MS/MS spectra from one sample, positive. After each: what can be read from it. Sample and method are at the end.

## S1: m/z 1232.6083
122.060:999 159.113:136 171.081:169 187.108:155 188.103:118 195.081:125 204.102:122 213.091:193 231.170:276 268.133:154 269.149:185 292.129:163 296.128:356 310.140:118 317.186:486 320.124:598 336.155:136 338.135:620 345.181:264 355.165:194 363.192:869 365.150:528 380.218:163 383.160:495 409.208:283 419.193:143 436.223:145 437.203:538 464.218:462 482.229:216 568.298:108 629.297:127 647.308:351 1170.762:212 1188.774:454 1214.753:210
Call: Small ions: 159.113 C7H15N2O2+, 122.060 C7H8NO+. Retention time: 5.2 min.

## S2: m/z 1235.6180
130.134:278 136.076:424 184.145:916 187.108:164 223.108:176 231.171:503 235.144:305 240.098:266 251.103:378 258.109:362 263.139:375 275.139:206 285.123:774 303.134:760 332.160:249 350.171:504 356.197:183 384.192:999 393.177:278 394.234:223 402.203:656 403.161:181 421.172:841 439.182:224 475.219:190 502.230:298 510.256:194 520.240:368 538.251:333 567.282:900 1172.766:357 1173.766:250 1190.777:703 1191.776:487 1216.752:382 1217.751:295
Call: Small ions: 136.076 C8H10NO+, 130.134 C6H16N3+. Retention time: 5.2 min.

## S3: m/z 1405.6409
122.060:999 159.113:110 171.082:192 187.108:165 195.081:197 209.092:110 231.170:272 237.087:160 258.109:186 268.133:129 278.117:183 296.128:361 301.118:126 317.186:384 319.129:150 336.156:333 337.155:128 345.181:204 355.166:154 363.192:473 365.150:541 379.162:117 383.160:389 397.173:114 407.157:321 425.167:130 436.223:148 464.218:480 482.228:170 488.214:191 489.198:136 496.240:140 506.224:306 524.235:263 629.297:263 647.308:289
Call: Small ions: 159.113 C7H15N2O2+, 122.060 C7H8NO+. Retention time: 5.2 min.

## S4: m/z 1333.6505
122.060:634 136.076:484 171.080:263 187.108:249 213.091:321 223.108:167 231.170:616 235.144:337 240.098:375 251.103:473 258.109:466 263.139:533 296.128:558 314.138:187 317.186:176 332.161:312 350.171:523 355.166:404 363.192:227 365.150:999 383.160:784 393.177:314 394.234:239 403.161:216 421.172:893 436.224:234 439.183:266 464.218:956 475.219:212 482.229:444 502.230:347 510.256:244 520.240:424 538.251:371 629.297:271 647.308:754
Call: Small ions: 136.076 C8H10NO+, 122.060 C7H8NO+. Retention time: 5.1 min.

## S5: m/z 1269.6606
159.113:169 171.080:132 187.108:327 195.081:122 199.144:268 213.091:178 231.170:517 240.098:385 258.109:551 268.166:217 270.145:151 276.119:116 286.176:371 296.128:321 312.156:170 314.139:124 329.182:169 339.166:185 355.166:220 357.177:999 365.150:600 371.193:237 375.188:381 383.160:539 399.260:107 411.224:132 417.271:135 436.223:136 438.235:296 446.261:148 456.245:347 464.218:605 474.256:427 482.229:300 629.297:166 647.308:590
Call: Small ions: 159.113 C7H15N2O2+. Retention time: 5.2 min.

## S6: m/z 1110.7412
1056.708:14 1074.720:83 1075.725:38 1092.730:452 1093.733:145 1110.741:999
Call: Neutral losses: H2O to 1092.730, 2 H2O to 1074.720. Retention time: 5.2 min.

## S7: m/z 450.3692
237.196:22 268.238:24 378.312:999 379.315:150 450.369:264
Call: Tentative composition C26H48N3O3+. Confidence 0.61. Retention time: 5.2 min.
Peaks:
378.312: C22H40N3O2+ (C4H8O lost)
450.369: C26H48N3O3+ precursor

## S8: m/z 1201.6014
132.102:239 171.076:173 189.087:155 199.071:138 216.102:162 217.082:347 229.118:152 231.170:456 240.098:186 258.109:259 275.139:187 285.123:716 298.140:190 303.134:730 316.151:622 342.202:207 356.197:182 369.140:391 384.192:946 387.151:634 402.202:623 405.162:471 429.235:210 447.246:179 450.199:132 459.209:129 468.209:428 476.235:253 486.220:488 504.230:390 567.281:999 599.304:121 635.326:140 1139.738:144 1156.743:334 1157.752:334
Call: Small ions: 171.076 C7H11N2O3+, 132.102 C6H14NO2+. Retention time: 5.1 min.

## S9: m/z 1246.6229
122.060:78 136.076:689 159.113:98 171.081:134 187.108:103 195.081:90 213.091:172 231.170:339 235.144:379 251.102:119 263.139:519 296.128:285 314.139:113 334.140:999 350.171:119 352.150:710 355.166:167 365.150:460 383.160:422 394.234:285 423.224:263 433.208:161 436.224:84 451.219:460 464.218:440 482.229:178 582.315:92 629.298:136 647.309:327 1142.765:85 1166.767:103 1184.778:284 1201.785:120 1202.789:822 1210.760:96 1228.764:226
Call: Small ions: 159.113 C7H15N2O2+, 136.076 C8H10NO+, 122.060 C7H8NO+. Retention time: 5.2 min.

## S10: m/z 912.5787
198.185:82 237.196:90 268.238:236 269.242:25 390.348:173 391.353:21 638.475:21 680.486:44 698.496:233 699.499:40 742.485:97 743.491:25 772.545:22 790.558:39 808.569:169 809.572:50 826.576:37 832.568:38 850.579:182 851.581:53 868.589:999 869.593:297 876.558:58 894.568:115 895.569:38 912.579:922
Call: Neutral losses: H2O to 894.568, CO2 to 868.589. Retention time: 5.0 min.

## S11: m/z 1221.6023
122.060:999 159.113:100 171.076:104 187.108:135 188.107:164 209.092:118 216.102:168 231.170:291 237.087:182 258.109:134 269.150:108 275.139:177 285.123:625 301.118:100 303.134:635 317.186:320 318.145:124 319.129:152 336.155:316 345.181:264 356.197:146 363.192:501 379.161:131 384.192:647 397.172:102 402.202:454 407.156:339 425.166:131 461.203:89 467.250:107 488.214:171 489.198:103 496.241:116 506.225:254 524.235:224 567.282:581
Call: Small ions: 171.076 C7H11N2O3+, 159.113 C7H15N2O2+, 122.060 C7H8NO+. Retention time: 5.2 min.

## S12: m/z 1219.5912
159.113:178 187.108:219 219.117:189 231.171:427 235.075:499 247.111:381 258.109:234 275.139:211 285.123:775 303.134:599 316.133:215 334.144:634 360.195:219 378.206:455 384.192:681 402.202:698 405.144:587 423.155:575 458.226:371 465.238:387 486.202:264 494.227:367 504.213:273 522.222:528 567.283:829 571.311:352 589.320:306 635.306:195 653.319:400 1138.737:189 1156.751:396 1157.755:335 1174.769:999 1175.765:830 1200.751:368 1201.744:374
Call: Small ions: 159.113 C7H15N2O2+. Retention time: 5.0 min.

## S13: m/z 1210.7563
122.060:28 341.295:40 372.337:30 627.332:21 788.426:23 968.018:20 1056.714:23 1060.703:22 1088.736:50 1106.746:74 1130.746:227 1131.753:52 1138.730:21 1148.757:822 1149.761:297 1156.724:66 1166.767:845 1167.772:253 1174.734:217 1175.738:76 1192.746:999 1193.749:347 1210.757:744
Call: Neutral losses: H2O to 1192.746, 2 H2O to 1174.734, CO2 to 1166.767. Retention time: 5.2 min.

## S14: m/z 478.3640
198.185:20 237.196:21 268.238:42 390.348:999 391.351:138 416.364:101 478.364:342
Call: Tentative composition C27H48N3O4+. Confidence 0.51. Retention time: 5.1 min.
Peaks:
268.238: C15H30N3O+
390.348: C24H44N3O+ (C3H4O3 lost)
416.364: C26H46N3O+ (CH2O3 lost)
478.364: C27H48N3O4+ precursor

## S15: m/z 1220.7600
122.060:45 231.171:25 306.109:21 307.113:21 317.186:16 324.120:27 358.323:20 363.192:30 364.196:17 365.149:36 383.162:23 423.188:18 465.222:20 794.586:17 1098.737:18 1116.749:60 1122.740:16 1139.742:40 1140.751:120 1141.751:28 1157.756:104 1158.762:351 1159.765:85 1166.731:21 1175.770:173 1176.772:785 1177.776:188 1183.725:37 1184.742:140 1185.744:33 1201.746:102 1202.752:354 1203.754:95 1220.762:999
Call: Neutral losses: H2O to 1202.752, CO2 to 1176.772. Small ions: 122.060 C7H8NO+. Retention time: 5.1 min.

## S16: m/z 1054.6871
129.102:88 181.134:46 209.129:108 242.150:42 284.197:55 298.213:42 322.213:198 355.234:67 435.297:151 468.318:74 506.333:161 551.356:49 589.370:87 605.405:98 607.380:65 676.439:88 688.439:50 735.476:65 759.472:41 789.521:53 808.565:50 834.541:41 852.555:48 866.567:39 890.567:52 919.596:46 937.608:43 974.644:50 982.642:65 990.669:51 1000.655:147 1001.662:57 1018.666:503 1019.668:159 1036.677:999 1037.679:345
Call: Neutral losses: H2O to 1036.677, 2 H2O to 1018.666, 3 H2O to 1000.655. Small ions: 129.102 C6H13N2O+. Retention time: 5.2 min.

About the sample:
Organism or sample type: Streptomyces sp.
MS platform: Q Exactive
Method: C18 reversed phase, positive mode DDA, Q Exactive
Time: 14 days
Medium: ISP-2 agar
Material: culture extract
Extract: methanol
Title: 100 actinobacteria strains in ISP-2 media
